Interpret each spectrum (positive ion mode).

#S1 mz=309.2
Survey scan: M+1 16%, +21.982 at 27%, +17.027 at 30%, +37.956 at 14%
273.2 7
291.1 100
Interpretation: Ion formula probably C18H29O4+. This spectrum alone may not be enough to confirm it. Eluted at 82.9 min. Collision energy 35.

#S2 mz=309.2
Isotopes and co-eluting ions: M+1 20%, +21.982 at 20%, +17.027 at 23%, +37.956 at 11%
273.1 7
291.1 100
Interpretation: Ion formula probably C18H29O4+. This spectrum alone may not be enough to confirm it. Eluted at 82.9 min. Collision energy 35.

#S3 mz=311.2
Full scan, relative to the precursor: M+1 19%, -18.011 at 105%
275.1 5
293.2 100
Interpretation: Ion formula probably C18H31O4+. This spectrum alone may not be enough to confirm it. Eluted at 83.0 min. Collision energy 35.

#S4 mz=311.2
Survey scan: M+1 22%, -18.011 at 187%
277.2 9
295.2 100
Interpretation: Ion formula probably C18H31O4+. This spectrum alone may not be enough to confirm it. Eluted at 83.1 min. Collision energy 35.

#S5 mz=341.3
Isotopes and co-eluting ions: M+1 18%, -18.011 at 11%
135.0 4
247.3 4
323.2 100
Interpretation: Ion formula probably C23H33O2+. This spectrum alone may not be enough to confirm it. Eluted at 83.1 min. Collision energy 35.

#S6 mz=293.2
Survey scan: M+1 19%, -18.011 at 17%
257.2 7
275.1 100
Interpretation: Ion formula probably C18H29O3+. This spectrum alone may not be enough to confirm it. Eluted at 83.1 min. Collision energy 35.

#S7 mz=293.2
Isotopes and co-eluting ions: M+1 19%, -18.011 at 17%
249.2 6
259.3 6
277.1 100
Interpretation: Ion formula probably C18H29O3+. This spectrum alone may not be enough to confirm it. Eluted at 83.1 min. Collision energy 35.

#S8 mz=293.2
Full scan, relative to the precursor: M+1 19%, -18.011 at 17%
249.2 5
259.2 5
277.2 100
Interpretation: Ion formula probably C18H29O3+. This spectrum alone may not be enough to confirm it. Eluted at 83.2 min. Collision energy 35.

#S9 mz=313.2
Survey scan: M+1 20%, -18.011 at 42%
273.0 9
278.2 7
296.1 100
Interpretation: Ion formula probably C18H33O4+. This spectrum alone may not be enough to confirm it. Eluted at 83.3 min. Collision energy 35.

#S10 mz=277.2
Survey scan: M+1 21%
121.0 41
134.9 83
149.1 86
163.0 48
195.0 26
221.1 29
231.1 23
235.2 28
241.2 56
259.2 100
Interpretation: Ion formula probably C18H29O2+. This spectrum alone may not be enough to confirm it. Eluted at 83.4 min. Collision energy 35.

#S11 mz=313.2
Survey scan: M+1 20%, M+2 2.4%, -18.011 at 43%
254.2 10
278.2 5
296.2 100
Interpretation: Ion formula probably C18H33O4+. This spectrum alone may not be enough to confirm it. Eluted at 83.4 min. Collision energy 35.

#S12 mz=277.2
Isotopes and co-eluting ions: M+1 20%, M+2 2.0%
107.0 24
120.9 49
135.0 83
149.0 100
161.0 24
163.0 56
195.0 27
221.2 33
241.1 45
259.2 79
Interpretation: Ion formula probably C18H29O2+. This spectrum alone may not be enough to confirm it. Eluted at 83.4 min. Collision energy 35.

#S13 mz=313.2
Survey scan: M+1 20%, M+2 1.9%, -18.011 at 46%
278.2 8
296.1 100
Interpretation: Ion formula probably C18H33O4+. This spectrum alone may not be enough to confirm it. Eluted at 83.4 min. Collision energy 35.

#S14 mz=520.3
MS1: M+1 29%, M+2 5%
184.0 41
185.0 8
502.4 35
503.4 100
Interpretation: Ion formula probably C26H51NO7P+. This spectrum alone may not be enough to confirm it. Eluted at 83.5 min. Collision energy 35.

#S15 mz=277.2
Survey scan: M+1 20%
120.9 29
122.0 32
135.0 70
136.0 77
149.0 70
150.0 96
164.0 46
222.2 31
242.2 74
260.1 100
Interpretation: Ion formula probably C18H29O2+. This spectrum alone may not be enough to confirm it. Eluted at 83.5 min. Collision energy 35.

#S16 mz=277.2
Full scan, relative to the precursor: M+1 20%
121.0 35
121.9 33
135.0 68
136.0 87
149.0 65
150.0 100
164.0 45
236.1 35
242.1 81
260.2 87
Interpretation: Ion formula probably C18H29O2+. This spectrum alone may not be enough to confirm it. Eluted at 83.6 min. Collision energy 35.

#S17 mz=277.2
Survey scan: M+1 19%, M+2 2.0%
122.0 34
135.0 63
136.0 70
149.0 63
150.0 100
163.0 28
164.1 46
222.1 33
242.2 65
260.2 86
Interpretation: Ion formula probably C18H29O2+. This spectrum alone may not be enough to confirm it. Eluted at 83.7 min. Collision energy 35.

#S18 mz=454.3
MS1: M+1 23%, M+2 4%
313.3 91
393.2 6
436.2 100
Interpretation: Ion formula probably C21H45NO7P+. This spectrum alone may not be enough to confirm it. Eluted at 83.7 min. Collision energy 35.

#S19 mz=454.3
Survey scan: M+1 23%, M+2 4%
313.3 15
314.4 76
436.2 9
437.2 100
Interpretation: Ion formula probably C21H45NO7P+. This spectrum alone may not be enough to confirm it. Eluted at 83.9 min. Collision energy 35.

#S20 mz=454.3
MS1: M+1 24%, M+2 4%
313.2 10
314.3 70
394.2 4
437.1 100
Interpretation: Ion formula probably C21H45NO7P+. This spectrum alone may not be enough to confirm it. Eluted at 83.9 min. Collision energy 35.

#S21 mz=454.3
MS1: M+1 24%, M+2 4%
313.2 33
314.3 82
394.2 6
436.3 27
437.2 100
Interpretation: Ion formula probably C21H45NO7P+. This spectrum alone may not be enough to confirm it. Eluted at 84.0 min. Collision energy 35.

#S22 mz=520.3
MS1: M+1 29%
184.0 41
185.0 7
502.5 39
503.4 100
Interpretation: Ion formula probably C26H51NO7P+. This spectrum alone may not be enough to confirm it. Eluted at 84.0 min. Collision energy 35.

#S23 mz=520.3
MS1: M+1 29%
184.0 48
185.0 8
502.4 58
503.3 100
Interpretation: Ion formula probably C26H51NO7P+. This spectrum alone may not be enough to confirm it. Eluted at 84.1 min. Collision energy 35.

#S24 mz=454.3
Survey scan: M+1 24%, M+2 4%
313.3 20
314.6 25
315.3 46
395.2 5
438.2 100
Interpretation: Ion formula probably C21H45NO7P+. This spectrum alone may not be enough to confirm it. Eluted at 84.1 min. Collision energy 35.

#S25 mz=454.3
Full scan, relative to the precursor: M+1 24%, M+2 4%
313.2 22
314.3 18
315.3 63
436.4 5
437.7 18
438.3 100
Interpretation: Ion formula probably C21H45NO7P+. This spectrum alone may not be enough to confirm it. Eluted at 84.1 min. Collision energy 35.

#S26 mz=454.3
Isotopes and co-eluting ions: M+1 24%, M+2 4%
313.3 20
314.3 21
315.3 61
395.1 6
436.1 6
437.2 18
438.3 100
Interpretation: A weak lead: LPE 16:0, C21H44NO7P, [M+H]+. This spectrum alone may not be enough to confirm it. Eluted at 84.2 min. Collision energy 35.

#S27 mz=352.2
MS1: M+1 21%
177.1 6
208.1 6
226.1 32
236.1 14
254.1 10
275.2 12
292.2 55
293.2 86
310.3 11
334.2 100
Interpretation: Ion formula probably C20H34NO4+. This spectrum alone may not be enough to confirm it. Eluted at 84.3 min. Collision energy 35.

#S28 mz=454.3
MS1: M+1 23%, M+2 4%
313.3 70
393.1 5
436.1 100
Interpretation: Ion formula probably C21H45NO7P+. This spectrum alone may not be enough to confirm it. Eluted at 84.4 min. Collision energy 35.

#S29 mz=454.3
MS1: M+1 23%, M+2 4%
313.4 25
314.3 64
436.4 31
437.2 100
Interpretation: Ion formula probably C21H45NO7P+. This spectrum alone may not be enough to confirm it. Eluted at 84.4 min. Collision energy 35.

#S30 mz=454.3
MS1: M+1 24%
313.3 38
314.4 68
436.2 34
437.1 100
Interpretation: Ion formula probably C21H45NO7P+. This spectrum alone may not be enough to confirm it. Eluted at 84.4 min. Collision energy 35.

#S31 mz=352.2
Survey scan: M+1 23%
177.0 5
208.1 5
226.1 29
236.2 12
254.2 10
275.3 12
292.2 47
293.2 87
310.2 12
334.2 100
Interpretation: Ion formula probably C20H34NO4+. This spectrum alone may not be enough to confirm it. Eluted at 84.4 min. Collision energy 35.

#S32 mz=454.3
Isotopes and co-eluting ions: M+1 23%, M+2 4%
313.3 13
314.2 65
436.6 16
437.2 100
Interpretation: Ion formula probably C21H45NO7P+. This spectrum alone may not be enough to confirm it. Eluted at 84.5 min. Collision energy 35.

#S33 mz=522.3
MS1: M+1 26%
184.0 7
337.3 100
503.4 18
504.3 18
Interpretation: Ion formula probably C24H45NO9P+. This spectrum alone may not be enough to confirm it. Eluted at 84.5 min. Collision energy 35.

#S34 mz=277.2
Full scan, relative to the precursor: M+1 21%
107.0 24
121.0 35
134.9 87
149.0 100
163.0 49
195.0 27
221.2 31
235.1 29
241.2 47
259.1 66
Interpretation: Ion formula probably C18H29O2+. This spectrum alone may not be enough to confirm it. Eluted at 84.5 min. Collision energy 35.

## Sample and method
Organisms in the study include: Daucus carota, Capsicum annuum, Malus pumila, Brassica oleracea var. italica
Mass spectrometer: LTQ-FT (Thermo Fisher Scientific)
This injection: isolate: KDRI2022_SE62_KP006; tissue: fruit; organism: Solanum melongena
Title: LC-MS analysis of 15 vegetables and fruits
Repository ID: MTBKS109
